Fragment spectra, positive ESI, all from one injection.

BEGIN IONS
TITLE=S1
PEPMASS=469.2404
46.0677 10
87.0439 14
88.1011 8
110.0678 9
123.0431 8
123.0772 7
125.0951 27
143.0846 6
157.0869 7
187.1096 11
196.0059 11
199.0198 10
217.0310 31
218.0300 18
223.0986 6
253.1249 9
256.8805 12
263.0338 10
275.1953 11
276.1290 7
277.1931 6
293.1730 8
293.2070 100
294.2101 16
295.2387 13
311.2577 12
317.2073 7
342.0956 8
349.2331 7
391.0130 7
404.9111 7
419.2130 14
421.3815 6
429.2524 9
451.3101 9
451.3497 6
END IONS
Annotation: Ion formula probably C22H38NaO9+. Confidence 0.57.
Peaks:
  m/z 87.0439 C4H7O2+
  m/z 123.0431 C7H7O2+
  m/z 123.0772 C6H12NaO+
  m/z 125.0951 C8H13O+
  m/z 143.0846 C11H11+
  m/z 157.0869 C8H13O3+
  m/z 187.1096 C11H16NaO+
  m/z 199.0198 C6H8NaO6+
  m/z 217.0310 C6H10NaO7+
  m/z 293.2070 C16H30NaO3+
  m/z 311.2577 C19H35O3+
  m/z 317.2073 C18H30NaO3+
  m/z 349.2331 C19H34NaO4+

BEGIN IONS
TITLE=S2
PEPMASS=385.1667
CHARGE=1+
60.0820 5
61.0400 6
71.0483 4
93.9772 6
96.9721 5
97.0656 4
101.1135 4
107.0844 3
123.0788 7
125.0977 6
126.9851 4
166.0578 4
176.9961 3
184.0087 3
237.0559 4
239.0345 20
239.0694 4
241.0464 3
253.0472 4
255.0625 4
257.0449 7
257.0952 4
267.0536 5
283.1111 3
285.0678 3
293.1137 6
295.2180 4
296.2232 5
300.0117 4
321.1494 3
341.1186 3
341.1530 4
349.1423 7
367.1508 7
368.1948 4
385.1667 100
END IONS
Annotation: Losses from the precursor: CH2O2 + H2O to 321.1494. Small ions: 97.0656 C6H9O+.

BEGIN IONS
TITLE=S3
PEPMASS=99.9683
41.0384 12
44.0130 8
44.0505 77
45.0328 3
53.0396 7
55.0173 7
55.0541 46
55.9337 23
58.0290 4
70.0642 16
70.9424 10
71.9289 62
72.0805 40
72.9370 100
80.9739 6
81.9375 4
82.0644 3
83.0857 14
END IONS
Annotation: Not annotated.

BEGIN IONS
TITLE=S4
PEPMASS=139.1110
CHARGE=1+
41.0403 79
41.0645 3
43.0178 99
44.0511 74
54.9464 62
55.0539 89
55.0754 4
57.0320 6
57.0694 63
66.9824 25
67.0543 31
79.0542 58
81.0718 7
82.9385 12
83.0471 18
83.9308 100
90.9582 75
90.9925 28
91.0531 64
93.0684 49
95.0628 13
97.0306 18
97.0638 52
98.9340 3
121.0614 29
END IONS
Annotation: Ion formula probably C9H15O+.

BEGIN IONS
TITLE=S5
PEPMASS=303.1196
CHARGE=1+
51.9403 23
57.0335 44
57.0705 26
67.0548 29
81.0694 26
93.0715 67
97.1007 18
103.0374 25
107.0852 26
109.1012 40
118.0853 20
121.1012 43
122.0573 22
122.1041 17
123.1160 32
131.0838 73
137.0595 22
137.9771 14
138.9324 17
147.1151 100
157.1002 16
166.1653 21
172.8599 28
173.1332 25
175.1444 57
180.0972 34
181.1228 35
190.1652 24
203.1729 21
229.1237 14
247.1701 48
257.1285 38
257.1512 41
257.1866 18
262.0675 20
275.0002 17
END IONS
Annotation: Ion formula probably C15H20NaO5+.

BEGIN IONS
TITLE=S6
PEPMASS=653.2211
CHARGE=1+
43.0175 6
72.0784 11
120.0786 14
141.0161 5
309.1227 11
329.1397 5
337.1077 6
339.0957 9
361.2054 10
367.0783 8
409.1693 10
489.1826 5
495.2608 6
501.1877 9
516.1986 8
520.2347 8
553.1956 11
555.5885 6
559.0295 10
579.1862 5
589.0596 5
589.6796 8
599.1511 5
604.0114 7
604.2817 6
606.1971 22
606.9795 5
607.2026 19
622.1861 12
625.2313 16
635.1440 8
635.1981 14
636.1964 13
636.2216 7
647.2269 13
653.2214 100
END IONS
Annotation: Ranked ion formulas (unconfirmed): C35H33N4O9+ (66% of fragment height). Losses from the precursor: NH3 to 636.1964. Small ions: 43.0175 C2H3O+.

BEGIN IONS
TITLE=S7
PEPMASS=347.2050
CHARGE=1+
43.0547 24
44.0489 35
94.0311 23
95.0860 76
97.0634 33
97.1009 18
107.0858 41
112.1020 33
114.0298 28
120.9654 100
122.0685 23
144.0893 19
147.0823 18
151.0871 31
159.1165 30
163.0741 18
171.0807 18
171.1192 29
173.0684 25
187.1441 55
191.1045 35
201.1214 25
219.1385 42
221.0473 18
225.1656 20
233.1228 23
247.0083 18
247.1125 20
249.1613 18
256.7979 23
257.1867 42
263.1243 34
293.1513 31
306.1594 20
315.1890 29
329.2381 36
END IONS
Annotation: Small ions: 159.1165 C12H15+, 107.0858 C8H11+, 97.1009 C7H13+, 95.0860 C7H11+, 44.0489 C2H6N+, 43.0547 C3H7+.

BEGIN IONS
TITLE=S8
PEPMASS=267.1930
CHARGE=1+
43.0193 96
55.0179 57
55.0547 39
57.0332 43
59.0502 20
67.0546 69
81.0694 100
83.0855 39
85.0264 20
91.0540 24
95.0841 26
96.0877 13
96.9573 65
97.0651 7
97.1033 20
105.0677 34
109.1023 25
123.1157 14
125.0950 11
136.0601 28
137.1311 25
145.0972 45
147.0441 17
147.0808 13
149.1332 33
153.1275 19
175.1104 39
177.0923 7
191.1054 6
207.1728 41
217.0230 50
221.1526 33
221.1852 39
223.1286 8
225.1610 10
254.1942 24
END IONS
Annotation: Ion formula probably C14H28NaO3+. Confidence 0.66.
Chance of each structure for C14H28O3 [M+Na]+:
  hydroxytetradecanoate, CCCCCCCCCCCC(O)CC(=O)O: 0.13
  8-hydroxytetradecanoic acid, CCCCCCC(O)CCCCCCC(=O)O: 0.07
  7-Hydroxytetradecanoic Acid, CCCCCCCC(O)CCCCCC(=O)O: 0.06
  CCCCCCCCC(O)CCCCC(=O)O: 0.04
  10-hydroxytetradecanoic acid, CCCCC(O)CCCCCCCCC(=O)O: 0.04
  none of these: 0.66
Peaks:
  m/z 55.0179 C3H3O+
  m/z 55.0547 C4H7+
  m/z 57.0332 C3H5O+
  m/z 59.0502 C3H7O+
  m/z 67.0546 C5H7+
  m/z 81.0694 C6H9+
  m/z 83.0855 C6H11+
  m/z 85.0264 C2H6NaO2+
  m/z 91.0540 C7H7+
  m/z 97.0651 C6H9O+
  m/z 123.1157 C9H15+
  m/z 125.0950 C8H13O+
  m/z 149.1332 C11H17+
  m/z 153.1275 C10H17O+
  m/z 207.1728 C12H24NaO+ (loss of C2H4O2)
  m/z 223.1286 C11H20NaO3+ (loss of C3H8)

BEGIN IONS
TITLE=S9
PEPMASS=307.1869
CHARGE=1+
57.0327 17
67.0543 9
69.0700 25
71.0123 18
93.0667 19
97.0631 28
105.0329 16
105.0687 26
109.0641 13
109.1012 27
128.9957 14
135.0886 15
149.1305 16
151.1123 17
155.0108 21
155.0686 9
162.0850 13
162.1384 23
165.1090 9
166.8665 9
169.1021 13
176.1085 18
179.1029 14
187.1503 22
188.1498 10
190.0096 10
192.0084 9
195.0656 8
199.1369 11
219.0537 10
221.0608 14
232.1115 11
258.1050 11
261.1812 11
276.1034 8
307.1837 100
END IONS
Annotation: Losses from the precursor: CH2O2 to 261.1812. Small ions: 151.1123 C10H15O+, 109.1012 C8H13+, 71.0123 C3H3O2+, 69.0700 C5H9+, 67.0543 C5H7+, 57.0327 C3H5O+.

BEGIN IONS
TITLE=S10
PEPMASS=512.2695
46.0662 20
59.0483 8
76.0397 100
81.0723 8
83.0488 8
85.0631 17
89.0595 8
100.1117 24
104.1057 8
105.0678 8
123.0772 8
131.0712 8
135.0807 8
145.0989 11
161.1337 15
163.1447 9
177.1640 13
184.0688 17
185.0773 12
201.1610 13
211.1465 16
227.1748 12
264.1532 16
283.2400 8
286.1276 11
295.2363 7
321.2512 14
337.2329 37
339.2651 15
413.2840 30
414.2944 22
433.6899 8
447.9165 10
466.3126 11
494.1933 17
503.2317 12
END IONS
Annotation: Losses from the precursor: H3PO4 to 414.2944. Small ions: 104.1057 C5H14NO+, 100.1117 C6H14N+, 89.0595 C4H9O2+, 76.0397 C2H6NO2+, 59.0483 C3H7O+, 46.0662 C2H8N+.

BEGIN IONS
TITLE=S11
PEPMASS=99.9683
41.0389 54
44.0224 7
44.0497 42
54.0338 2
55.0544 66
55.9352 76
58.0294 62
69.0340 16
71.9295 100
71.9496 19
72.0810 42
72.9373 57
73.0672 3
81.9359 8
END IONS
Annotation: Not annotated.

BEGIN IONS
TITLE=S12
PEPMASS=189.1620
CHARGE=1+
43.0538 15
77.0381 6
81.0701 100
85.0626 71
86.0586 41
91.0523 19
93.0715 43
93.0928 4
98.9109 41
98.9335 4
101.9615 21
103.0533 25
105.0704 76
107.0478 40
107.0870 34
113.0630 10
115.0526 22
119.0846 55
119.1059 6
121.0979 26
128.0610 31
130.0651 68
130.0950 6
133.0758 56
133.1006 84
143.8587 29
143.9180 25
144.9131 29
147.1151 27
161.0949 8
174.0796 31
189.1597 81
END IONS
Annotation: Losses from the precursor: C3H6 to 147.1151. Small ions: 133.1006 C10H13+, 81.0701 C6H9+, 77.0381 C6H5+, 43.0538 C3H7+.

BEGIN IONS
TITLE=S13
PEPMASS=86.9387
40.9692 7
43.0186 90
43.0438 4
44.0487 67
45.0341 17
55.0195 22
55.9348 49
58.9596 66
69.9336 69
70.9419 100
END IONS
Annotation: No annotation.

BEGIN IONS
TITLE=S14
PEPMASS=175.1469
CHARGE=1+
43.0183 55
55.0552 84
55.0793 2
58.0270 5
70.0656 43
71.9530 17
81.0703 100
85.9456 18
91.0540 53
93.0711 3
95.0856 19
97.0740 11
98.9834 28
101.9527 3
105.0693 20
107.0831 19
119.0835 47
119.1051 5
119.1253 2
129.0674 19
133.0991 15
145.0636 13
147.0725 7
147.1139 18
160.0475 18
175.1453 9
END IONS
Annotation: Losses from the precursor: C3H6 to 133.0991, C4H8 to 119.0835, C5H8 to 107.0831. Small ions: 105.0693 C8H9+, 95.0856 C7H11+, 91.0540 C7H7+, 81.0703 C6H9+, 55.0552 C4H7+.

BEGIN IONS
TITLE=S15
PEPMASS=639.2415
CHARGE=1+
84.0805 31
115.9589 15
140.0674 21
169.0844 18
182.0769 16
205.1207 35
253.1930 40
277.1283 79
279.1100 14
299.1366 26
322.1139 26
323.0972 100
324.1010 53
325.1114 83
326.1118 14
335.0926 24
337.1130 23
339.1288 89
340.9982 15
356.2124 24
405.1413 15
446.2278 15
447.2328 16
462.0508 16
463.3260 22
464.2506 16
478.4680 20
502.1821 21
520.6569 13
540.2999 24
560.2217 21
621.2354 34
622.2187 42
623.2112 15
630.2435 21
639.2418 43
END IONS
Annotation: Ranked ion formulas (unconfirmed): C33H36N4NaO8+ (89% of fragment height); C35H35N4O8+ (89% of fragment height); C29H40ClN4O10+ (89% of fragment height). Small ions: 84.0805 C5H10N+.

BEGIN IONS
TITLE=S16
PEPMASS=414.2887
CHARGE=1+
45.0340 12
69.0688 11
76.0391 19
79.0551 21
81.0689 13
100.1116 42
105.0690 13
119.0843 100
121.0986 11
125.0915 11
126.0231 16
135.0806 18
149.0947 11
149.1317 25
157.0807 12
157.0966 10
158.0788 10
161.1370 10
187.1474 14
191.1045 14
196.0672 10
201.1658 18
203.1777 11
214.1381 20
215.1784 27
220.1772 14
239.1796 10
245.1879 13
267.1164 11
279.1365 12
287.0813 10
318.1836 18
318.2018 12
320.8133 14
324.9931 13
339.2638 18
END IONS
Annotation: Small ions: 100.1116 C6H14N+, 79.0551 C6H7+, 76.0391 C2H6NO2+, 69.0688 C5H9+, 45.0340 C2H5O+.

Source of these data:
Species: Homo sapiens
Acquired on: 6545 Q-TOF LC/MS
Study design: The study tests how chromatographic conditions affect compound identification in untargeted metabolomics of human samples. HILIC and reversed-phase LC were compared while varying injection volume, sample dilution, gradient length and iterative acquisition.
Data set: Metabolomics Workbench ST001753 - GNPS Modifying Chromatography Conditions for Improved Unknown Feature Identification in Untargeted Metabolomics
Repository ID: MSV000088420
